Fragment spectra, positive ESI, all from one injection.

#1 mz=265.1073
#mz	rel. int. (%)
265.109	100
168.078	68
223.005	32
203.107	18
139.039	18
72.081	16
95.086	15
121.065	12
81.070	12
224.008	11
Fragments with one fitting formula: 139.039 C7H7O3+, 121.065 C8H9O+, 95.086 C7H11+, 81.070 C6H9+, 72.081 C4H10N+. Formula: undetermined. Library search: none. RT = 131 s

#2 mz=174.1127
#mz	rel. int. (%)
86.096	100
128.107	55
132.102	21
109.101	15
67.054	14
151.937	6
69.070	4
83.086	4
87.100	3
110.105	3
Tentatively N-acetyl-l-leucine, CC(=O)NC(CC(C)C)C(=O)O or a related isomer (C8H15NO3, [M+H]+). Class: Carboxylic acids and derivatives. Estimated probability 0.62. RT = 131 s.
Annotated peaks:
- 67.054 = C5H7+ loss of C3H9NO3
- 69.070 = C5H9+ loss of C3H7NO3
- 83.086 = C6H11+ loss of C2H5NO3
- 86.096 = C5H12N+ loss of C3H4O3
- 128.107 = C7H14NO+ loss of CH2O2
- 132.102 = C6H14NO2+ loss of C2H2O
Ranked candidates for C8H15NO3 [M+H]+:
- N-acetyl-l-leucine, CC(=O)NC(CC(C)C)C(=O)O, p=0.62
- N-Acetyl-allo-isoleucine, CCC(C)C(NC(C)=O)C(=O)O, p=0.06
- N-acetyl-d-norleucine, CCCCC(NC(C)=O)C(=O)O, p=0.06
- not listed, p=0.26

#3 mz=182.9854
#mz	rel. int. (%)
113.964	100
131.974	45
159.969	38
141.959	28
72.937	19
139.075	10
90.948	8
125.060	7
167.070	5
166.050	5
Likely inorganic or metal-containing ion. Estimated probability 0.80. RT = 131 s

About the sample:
Organism or sample type: Alternaria
MS platform: Q Exactive
Extract: ethyl acetate
Time: 3 weeks
Material: fungal culture extract
Method: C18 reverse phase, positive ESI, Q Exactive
Project: Chemical and Genetic Fungal Diversity
